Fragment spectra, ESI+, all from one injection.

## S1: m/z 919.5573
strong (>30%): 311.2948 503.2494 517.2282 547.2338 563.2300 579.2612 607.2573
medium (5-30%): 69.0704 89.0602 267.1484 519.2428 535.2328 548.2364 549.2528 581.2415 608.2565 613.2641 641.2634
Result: Low-mass fragments fit 89.0602 C4H9O2+, 69.0704 C5H9+. Possible markers: 89.0602 (polyethylene glycol unit). Retention time: 9.4 min.

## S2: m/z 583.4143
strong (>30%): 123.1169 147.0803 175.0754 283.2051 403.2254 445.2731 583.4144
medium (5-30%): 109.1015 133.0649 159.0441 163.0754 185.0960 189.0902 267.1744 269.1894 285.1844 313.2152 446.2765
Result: Low-mass fragments fit 109.1015 C8H13+. Retention time: 9.5 min.

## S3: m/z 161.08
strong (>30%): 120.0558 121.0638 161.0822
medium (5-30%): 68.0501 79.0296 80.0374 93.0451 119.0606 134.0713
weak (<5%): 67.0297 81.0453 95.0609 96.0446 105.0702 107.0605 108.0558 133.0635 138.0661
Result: Low-mass fragments fit 107.0605 C6H7N2+, 95.0609 C5H7N2+, 93.0451 C5H5N2+, 81.0453 C4H5N2+, 68.0501 C4H6N+, 67.0297 C3H3N2+. Retention time: 9.4 min.

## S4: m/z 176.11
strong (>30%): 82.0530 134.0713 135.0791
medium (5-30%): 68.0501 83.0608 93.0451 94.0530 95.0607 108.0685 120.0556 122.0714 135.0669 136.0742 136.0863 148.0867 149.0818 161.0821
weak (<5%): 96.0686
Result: No annotation. Retention time: 9.6 min.

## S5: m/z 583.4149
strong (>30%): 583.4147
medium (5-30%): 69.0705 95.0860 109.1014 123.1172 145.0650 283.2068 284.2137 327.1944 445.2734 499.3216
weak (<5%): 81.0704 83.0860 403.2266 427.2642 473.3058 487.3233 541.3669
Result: Low-mass fragments fit 109.1014 C8H13+, 95.0860 C7H11+, 83.0860 C6H11+, 81.0704 C6H9+, 69.0705 C5H9+. Retention time: 9.4 min.

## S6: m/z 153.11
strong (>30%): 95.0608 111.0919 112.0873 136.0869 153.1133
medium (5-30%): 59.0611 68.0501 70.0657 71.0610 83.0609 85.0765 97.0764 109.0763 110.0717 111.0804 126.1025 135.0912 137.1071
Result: Low-mass fragments fit 85.0765 C4H9N2+, 71.0610 C3H7N2+, 70.0657 C4H8N+, 59.0611 C2H7N2+. Possible markers: 70.0657 (proline immonium). Retention time: 9.6 min.

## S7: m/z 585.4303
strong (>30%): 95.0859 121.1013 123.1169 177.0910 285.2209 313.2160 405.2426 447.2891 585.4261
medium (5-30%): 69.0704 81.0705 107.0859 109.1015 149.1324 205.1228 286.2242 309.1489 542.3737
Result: Low-mass fragments fit 149.1324 C11H17+, 109.1015 C8H13+, 107.0859 C8H11+, 95.0859 C7H11+, 81.0705 C6H9+, 69.0704 C5H9+. Retention time: 9.4 min.

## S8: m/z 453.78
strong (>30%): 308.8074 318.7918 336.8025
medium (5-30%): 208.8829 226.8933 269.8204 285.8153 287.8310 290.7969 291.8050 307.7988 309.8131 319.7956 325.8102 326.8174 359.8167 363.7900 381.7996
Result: Likely inorganic or metal-containing ion. Retention time: 9.5 min.

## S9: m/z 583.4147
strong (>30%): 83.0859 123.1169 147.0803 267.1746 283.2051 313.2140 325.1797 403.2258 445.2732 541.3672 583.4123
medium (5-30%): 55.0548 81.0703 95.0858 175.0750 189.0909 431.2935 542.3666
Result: Low-mass fragments fit 95.0858 C7H11+, 83.0859 C6H11+, 81.0703 C6H9+, 55.0548 C4H7+. Retention time: 9.5 min.

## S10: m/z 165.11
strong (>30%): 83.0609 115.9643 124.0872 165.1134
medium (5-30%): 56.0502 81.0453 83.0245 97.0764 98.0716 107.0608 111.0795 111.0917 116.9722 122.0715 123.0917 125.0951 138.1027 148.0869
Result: Low-mass fragments fit 111.0917 C6H11N2+, 97.0764 C5H9N2+, 83.0609 C4H7N2+, 56.0502 C3H6N+. Retention time: 9.4 min.

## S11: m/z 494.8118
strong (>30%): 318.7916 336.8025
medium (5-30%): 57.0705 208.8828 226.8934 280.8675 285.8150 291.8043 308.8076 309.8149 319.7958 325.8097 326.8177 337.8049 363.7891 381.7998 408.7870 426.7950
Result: Likely inorganic or metal-containing ion. Retention time: 9.5 min.

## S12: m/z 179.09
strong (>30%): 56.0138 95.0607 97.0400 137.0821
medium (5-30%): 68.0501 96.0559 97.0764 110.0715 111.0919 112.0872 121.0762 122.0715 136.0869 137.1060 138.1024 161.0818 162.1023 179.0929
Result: Low-mass fragments fit 111.0919 C6H11N2+, 97.0764 C5H9N2+, 97.0400 C4H5N2O+, 95.0607 C5H7N2+, 68.0501 C4H6N+, 56.0138 C2H2NO+. Retention time: 9.5 min.

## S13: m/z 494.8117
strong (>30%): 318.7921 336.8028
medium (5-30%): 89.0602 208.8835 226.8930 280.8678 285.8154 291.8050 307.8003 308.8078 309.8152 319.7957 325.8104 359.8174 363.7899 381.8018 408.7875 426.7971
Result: Likely inorganic or metal-containing ion. Retention time: 9.4 min.

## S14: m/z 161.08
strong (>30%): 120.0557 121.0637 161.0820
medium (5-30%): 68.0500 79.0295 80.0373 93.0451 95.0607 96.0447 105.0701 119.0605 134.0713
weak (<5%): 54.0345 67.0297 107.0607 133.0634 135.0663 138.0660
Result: Low-mass fragments fit 107.0607 C6H7N2+, 95.0607 C5H7N2+, 93.0451 C5H5N2+, 79.0295 C4H3N2+, 68.0500 C4H6N+, 67.0297 C3H3N2+, 54.0345 C3H4N+. Retention time: 9.5 min.

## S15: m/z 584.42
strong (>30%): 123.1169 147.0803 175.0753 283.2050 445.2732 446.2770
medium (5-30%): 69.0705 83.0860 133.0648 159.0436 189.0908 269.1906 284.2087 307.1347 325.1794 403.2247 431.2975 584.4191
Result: C40H55O3+; most likely C40H54O3 as [M+H]+. No structure assigned. The selected precursor is its M+1 isotope peak. Retention time: 9.5 min.

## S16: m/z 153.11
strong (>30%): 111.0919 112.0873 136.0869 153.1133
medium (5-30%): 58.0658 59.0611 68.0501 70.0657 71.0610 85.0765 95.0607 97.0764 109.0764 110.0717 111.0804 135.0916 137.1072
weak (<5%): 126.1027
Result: Low-mass fragments fit 85.0765 C4H9N2+, 71.0610 C3H7N2+, 70.0657 C4H8N+, 59.0611 C2H7N2+, 58.0658 C3H8N+. Possible markers: 70.0657 (proline immonium). Retention time: 9.4 min.

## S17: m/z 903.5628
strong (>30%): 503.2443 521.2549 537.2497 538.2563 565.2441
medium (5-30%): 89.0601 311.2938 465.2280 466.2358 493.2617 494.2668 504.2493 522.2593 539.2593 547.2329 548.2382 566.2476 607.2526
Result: Low-mass fragments fit 89.0601 C4H9O2+. Possible markers: 89.0601 (polyethylene glycol unit). Retention time: 9.5 min.

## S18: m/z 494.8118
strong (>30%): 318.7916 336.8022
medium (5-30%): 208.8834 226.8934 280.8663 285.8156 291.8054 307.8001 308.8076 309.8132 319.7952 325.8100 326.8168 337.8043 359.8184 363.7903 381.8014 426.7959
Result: Likely inorganic or metal-containing ion. Retention time: 9.5 min.

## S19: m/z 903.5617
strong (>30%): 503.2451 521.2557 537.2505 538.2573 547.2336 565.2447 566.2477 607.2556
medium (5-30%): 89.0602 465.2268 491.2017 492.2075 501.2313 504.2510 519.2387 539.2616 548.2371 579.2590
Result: Low-mass fragments fit 89.0602 C4H9O2+. Possible markers: 89.0602 (polyethylene glycol unit). Retention time: 9.4 min.

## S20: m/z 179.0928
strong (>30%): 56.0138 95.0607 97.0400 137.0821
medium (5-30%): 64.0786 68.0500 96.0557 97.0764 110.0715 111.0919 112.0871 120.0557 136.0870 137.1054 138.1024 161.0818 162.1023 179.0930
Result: Low-mass fragments fit 136.0870 C7H10N3+, 120.0557 C6H6N3+, 111.0919 C6H11N2+, 97.0764 C5H9N2+, 97.0400 C4H5N2O+, 95.0607 C5H7N2+, 68.0500 C4H6N+, 56.0138 C2H2NO+. Retention time: 9.5 min.

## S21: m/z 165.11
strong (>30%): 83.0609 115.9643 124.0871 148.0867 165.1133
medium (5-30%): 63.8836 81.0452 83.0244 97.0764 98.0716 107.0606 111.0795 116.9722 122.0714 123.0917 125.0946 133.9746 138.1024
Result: Low-mass fragments fit 97.0764 C5H9N2+, 83.0609 C4H7N2+. Retention time: 9.5 min.

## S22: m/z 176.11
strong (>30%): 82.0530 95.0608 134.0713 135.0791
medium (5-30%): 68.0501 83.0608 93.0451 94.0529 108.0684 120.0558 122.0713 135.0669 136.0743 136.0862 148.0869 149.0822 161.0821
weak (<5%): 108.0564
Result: No annotation. Retention time: 9.5 min.

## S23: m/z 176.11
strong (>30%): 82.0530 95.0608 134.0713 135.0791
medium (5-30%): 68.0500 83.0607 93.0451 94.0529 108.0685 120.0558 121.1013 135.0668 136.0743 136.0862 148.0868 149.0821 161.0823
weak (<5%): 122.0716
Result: Unassigned. Retention time: 9.4 min.

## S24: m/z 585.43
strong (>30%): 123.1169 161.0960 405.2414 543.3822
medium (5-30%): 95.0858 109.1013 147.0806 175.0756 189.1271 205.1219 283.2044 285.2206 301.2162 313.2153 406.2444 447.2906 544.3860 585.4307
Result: Low-mass fragments fit 109.1013 C8H13+, 95.0858 C7H11+. Retention time: 9.6 min.

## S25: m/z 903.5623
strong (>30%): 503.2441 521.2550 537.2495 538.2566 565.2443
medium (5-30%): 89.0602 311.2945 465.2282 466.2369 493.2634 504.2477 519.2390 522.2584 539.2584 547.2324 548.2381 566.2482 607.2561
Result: Low-mass fragments fit 89.0602 C4H9O2+. Possible markers: 89.0602 (polyethylene glycol unit). Retention time: 9.5 min.

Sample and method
Organism: Euphorbiaceae
Acquired on: Q-Exactive Plus
Preparation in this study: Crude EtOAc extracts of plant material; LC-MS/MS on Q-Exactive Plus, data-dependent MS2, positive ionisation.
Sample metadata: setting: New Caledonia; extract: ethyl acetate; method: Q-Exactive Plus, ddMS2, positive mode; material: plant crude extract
Project: New Caledonian Euphorbiaceae part2
